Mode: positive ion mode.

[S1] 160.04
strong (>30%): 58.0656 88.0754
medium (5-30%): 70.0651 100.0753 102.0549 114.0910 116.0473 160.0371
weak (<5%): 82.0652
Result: Unassigned. Retention time: 619 s.

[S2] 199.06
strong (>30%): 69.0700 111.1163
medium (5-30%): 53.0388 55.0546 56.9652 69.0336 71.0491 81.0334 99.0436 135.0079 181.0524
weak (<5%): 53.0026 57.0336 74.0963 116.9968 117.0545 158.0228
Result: Low-mass fragments fit 81.0334 C5H5O+, 71.0491 C4H7O+, 69.0700 C5H9+, 69.0336 C4H5O+, 55.0546 C4H7+, 53.0388 C4H5+. Retention time: 618 s.

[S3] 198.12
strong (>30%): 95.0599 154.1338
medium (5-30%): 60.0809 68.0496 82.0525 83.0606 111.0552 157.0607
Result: Low-mass fragments fit 60.0809 C3H10N+. Retention time: 622 s.

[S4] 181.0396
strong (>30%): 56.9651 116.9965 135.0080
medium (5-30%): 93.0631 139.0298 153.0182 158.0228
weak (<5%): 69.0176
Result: Reads as calcium adduct ion (CaC5H9N4O+). Retention time: 613 s.

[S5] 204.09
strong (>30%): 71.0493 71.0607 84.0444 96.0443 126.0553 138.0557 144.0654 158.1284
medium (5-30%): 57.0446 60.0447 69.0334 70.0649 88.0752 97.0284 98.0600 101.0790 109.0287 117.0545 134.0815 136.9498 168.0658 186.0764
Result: Low-mass fragments fit 98.0600 C5H8NO+, 96.0443 C5H6NO+, 88.0752 C4H10NO+, 84.0444 C4H6NO+, 71.0607 C3H7N2+, 71.0493 C4H7O+, 70.0649 C4H8N+, 69.0334 C4H5O+, 60.0447 C2H6NO+, 57.0446 C2H5N2+. Often a marker: 84.0444 (glutamate or glutamine fragment), 70.0649 (proline immonium); isomers are possible. Retention time: 620 s.

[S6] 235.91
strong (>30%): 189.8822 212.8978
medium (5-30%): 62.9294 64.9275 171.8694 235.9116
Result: Likely inorganic or metal-containing ion. Retention time: 619 s.

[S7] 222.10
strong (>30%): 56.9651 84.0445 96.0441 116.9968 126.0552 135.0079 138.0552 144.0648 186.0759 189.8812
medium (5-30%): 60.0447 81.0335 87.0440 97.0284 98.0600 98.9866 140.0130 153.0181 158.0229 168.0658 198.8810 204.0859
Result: Low-mass fragments fit 168.0658 C8H10NO3+, 98.0600 C5H8NO+, 87.0440 C4H7O2+, 84.0445 C4H6NO+, 60.0447 C2H6NO+. Often a marker: 84.0445 (glutamate or glutamine fragment); isomers are possible. Retention time: 619 s.

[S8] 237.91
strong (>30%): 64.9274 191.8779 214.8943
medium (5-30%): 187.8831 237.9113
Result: Likely inorganic or metal-containing ion. Retention time: 616 s.

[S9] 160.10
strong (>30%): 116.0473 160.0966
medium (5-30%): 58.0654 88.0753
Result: No annotation. Retention time: 612 s.

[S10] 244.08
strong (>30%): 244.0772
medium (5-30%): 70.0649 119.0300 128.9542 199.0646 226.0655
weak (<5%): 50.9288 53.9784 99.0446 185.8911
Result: Low-mass fragments fit 99.0446 C5H7O2+, 70.0649 C4H8N+. Often a marker: 70.0649 (proline immonium); isomers are possible. Retention time: 619 s.

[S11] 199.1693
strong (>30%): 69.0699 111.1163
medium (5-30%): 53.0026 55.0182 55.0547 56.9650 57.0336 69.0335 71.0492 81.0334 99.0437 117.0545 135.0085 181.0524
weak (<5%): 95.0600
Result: Low-mass fragments fit 111.1163 C8H15+, 71.0492 C4H7O+, 69.0699 C5H9+, 69.0335 C4H5O+, 57.0336 C3H5O+, 55.0547 C4H7+, 55.0182 C3H3O+. Retention time: 622 s.

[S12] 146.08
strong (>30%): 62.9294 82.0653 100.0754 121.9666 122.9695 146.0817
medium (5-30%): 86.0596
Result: Low-mass fragments fit 100.0754 C5H10NO+, 86.0596 C4H8NO+, 82.0653 C5H8N+. Retention time: 623 s.

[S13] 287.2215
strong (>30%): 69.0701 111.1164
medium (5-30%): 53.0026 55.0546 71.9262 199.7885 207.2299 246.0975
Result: Low-mass fragments fit 111.1164 C8H15+, 69.0701 C5H9+, 55.0546 C4H7+. Retention time: 623 s.

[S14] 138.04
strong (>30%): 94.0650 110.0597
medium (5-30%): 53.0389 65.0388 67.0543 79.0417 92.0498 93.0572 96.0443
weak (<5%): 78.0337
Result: No confident match or formula. Retention time: 614 s.

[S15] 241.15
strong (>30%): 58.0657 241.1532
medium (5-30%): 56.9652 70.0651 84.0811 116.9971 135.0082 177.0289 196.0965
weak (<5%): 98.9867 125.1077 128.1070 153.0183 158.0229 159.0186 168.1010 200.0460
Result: Low-mass fragments fit 84.0811 C5H10N+, 70.0651 C4H8N+, 58.0657 C3H8N+. Often a marker: 84.0811 (lysine or pipecolate immonium), 70.0651 (proline immonium); isomers are possible. Retention time: 615 s.

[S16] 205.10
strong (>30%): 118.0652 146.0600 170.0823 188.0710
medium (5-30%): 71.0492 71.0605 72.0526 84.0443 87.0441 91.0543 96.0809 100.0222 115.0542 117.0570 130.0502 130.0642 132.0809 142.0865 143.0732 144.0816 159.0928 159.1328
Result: Low-mass fragments fit 142.0865 C7H12NO2+, 115.0542 C9H7+, 96.0809 C6H10N+, 91.0543 C7H7+, 87.0441 C4H7O2+, 84.0443 C4H6NO+, 71.0605 C3H7N2+, 71.0492 C4H7O+. Often a marker: 91.0543 (benzyl or tropylium), 84.0443 (glutamate or glutamine fragment); isomers are possible. Retention time: 616 s.

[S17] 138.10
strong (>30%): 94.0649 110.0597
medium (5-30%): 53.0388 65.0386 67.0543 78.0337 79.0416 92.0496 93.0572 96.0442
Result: No confident match or formula. Retention time: 610 s.

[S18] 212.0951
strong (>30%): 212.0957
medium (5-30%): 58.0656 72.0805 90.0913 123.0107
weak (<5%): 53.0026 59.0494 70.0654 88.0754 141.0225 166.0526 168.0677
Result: Low-mass fragments fit 90.0913 C4H12NO+, 88.0754 C4H10NO+, 72.0805 C4H10N+, 59.0494 C3H7O+, 58.0656 C3H8N+. Retention time: 613 s.

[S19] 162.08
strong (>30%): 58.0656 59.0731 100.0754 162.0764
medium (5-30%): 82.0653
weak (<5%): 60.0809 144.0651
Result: Low-mass fragments fit 100.0754 C5H10NO+, 82.0653 C5H8N+, 58.0656 C3H8N+. Retention time: 619 s.

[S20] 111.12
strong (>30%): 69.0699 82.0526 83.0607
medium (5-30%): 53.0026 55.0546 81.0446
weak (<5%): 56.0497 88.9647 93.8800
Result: No confident match or formula. Retention time: 615 s.

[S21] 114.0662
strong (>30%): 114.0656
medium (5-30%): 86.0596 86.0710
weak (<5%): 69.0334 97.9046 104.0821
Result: Low-mass fragments fit 86.0710 C3H8N3+, 86.0596 C4H8NO+, 69.0334 C4H5O+. Retention time: 619 s.

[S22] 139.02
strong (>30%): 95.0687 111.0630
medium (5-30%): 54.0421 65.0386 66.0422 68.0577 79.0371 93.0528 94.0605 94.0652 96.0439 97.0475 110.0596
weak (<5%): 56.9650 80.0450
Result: Low-mass fragments fit 65.0386 C5H5+. Retention time: 615 s.

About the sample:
Species: Homo sapiens
MS platform: Q Exactive
Method: pHILIC, Q Exactive, positive mode MS/MS
Extract: chloroform/methanol/water (1:3:1)
Smoking: NonSmoker
Material: urine
Clinical group: resistant hypertension patients
Study: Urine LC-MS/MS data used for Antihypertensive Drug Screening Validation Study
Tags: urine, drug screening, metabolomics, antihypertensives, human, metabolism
